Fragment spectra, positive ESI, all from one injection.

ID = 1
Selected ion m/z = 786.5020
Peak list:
786.5087	29% (precursor)
784.4896	10%
745.4780	6%
744.4590	16% (C40H68NNaO8P+ loss of C3H6)
744.4024	8%
743.4519	22%
647.5002	12%
646.4891	34%
645.4841	83%
624.5115	8%
624.4755	6%
623.5034	25%
487.2183	9%
447.9117	5%
415.2295	9%
311.9330	5%
243.9392	19%
226.9530	63%
200.9521	10%
185.0794	9%
184.0732	100%
165.0129	5%
164.0105	82%
159.1133	5%
158.9655	17%
146.0005	6% (C4H5NO3P+)
131.0917	6%
120.9687	36% (C2H2O4P+)
//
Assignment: Ion formula probably C43H74NNaO8P+. Confidence 0.55. Elutes at 730 s.

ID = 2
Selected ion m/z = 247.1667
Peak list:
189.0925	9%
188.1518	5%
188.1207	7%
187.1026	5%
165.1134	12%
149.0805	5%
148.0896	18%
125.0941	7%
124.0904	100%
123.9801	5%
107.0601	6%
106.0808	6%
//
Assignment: Ion formula probably C12H19N6+. This scan alone may not settle the call. Some main peaks are unassigned, so the spectrum may be mixed. Elutes at 732 s.

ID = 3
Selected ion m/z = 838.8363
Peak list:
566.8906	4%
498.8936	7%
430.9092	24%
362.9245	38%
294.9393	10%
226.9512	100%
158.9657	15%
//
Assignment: Likely salt cluster ion: C9H8O17F12P2Na7+. Confidence 0.76. Elutes at 733 s.

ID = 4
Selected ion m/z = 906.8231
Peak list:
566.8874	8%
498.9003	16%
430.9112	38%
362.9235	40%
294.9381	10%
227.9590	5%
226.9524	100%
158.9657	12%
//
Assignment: Likely salt cluster ion: C13H13O26Na14+. Confidence 0.90. Elutes at 733 s.

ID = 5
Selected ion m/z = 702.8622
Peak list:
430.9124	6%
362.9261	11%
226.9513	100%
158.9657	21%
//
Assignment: Likely salt cluster ion: C7H14O21P2Na9+. Confidence 0.82. Elutes at 734 s.

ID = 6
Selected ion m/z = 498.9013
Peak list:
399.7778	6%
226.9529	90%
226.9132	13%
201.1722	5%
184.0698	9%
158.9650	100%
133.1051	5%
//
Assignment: Likely inorganic or metal-containing ion. This scan alone may not settle the call. Confidence 0.78. Elutes at 736 s.

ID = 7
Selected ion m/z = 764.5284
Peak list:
762.5185	8%
625.5274	8%
625.4703	7%
624.5131	52% (C37H71NO4P+)
623.5071	100% (C41H67O4+)
623.3818	7%
623.3376	7%
621.4761	10%
385.2794	10%
354.2793	11%
314.2772	7%
313.2692	16%
282.2708	7%
226.9562	20%
223.1403	7%
216.9238	12%
187.1481	8% (C14H19+)
184.0750	55%
164.0127	20%
158.9680	11% (CH4O7P+)
147.1193	6%
145.1031	6% (C11H13+)
131.0894	9%
123.1244	6%
120.9689	8% (C2H2O4P+)
117.0742	8%
109.0943	7%
95.0885	14%
//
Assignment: Ion formula probably C43H75NO8P+. Confidence 0.80. Elutes at 737 s.

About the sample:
Source given for the study: animalia
Mass spectrometer: maXis
Preparation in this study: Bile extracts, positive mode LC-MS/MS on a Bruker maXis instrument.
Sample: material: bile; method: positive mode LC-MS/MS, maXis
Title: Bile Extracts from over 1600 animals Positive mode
